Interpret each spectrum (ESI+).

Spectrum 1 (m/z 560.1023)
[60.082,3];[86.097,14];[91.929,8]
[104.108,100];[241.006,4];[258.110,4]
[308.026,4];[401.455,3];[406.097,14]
Small ions: 104.108 C5H14NO+, 86.097 C5H12N+. Often a marker: 104.108 (choline); isomers are possible. Ranked ion formulas (unconfirmed): C23H23NNaO14+ 0.12. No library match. Elutes at 1.6 min.

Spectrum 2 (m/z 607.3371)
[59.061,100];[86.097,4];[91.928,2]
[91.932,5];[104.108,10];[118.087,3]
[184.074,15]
Small ions: 104.108 C5H14NO+, 59.061 C2H7N2+. No formula scored well. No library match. Elutes at 3.2 min.

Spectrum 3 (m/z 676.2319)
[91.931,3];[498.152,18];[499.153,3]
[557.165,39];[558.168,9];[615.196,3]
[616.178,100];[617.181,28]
Ranked ion formulas (unconfirmed): C25H42NO20+ 0.26. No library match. Elutes at 4.4 min.

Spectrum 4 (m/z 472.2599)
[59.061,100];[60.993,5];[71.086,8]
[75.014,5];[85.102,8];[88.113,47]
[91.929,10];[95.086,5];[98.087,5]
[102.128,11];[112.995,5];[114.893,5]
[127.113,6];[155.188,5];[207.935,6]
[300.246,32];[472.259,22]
Small ions: 102.128 C6H16N+, 88.113 C5H14N+, 85.102 C6H13+, 71.086 C5H11+, 59.061 C2H7N2+. Ranked ion formulas (unconfirmed): C29H34N3O3+ 0.21. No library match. Elutes at 4.5 min.

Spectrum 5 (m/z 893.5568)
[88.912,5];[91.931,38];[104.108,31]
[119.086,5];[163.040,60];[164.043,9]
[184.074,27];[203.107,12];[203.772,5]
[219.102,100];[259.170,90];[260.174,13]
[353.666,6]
Best ion formula, uncertain: C44H86KO15+. This ion alone may not settle the call. Elutes at 5.0 min.
Fragment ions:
119.086 = C9H11+
163.040 = C9H7O3+
203.107 = C13H15O2+
219.102 = C13H15O3+
259.170 = C17H23O2+

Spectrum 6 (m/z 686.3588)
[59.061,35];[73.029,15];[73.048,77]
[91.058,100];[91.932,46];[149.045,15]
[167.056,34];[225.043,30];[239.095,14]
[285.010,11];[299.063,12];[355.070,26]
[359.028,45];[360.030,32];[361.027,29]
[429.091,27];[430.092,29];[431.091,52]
Small ions: 73.029 C3H5O2+, 59.061 C2H7N2+. No formula scored well. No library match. Elutes at 6.2 min.

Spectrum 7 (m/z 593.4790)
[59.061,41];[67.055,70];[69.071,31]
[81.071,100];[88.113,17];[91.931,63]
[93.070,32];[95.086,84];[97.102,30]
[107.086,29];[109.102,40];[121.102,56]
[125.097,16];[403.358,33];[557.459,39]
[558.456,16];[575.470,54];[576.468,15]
Best ion formula, uncertain: C36H65O6+. Elutes at 6.9 min.
Fragment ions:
67.055 = C5H7+
69.071 = C5H9+
81.071 = C6H9+
93.070 = C7H9+
95.086 = C7H11+
97.102 = C7H13+
107.086 = C8H11+
109.102 = C8H13+
121.102 = C9H13+
125.097 = C8H13O+
403.358 = C27H47O2+ loss of C9H18O4
557.459 = C36H61O4+ loss of 2 H2O
575.470 = C36H63O5+ loss of H2O

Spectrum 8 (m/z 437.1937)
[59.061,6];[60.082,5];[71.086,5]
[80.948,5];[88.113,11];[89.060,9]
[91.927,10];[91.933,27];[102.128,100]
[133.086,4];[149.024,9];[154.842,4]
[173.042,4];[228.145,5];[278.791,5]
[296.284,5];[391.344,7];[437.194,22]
Small ions: 102.128 C6H16N+, 89.060 C4H9O2+, 88.113 C5H14N+, 71.086 C5H11+, 60.082 C3H10N+, 59.061 C2H7N2+. No formula scored well. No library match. Elutes at 8.3 min.

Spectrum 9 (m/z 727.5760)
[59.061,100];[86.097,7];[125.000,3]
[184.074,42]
Small ions: 86.097 C5H12N+, 59.061 C2H7N2+. Ranked ion formulas (unconfirmed): C41H80N2O6P+ 0.31. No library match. Elutes at 10.9 min.

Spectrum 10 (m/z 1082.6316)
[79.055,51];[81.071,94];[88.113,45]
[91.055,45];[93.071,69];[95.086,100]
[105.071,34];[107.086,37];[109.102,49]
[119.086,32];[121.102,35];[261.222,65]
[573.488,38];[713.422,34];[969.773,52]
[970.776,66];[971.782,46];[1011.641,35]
Small ions: 121.102 C9H13+, 119.086 C9H11+, 109.102 C8H13+, 107.086 C8H11+, 105.071 C8H9+, 95.086 C7H11+, 93.071 C7H9+, 91.055 C7H7+, 88.113 C5H14N+, 81.071 C6H9+, 79.055 C6H7+. Often a marker: 91.055 (benzyl or tropylium); isomers are possible. No formula scored well. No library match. Elutes at 15.0 min.

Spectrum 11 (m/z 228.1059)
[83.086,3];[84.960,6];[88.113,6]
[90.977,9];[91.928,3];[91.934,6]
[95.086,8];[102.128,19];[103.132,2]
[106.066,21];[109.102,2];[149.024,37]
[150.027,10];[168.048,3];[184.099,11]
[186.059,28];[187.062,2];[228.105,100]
Best ion formula, uncertain: C11H18NO2S+. This spectrum alone may not be enough to confirm it. Elutes at 17.6 min.

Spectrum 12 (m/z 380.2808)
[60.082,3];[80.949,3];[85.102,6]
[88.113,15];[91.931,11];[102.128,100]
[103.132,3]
Small ions: 102.128 C6H16N+, 88.113 C5H14N+, 85.102 C6H13+. Ranked ion formulas (unconfirmed): C22H38NO4+ 0.48. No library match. Elutes at 18.8 min.

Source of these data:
Organism or sample type: Homo sapiens
MS platform: Q-Exactive
Preparation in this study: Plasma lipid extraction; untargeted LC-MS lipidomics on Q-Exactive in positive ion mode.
Clinical group: normal control
Material: plasma
Method: positive mode LC-MS, Q-Exactive
Study: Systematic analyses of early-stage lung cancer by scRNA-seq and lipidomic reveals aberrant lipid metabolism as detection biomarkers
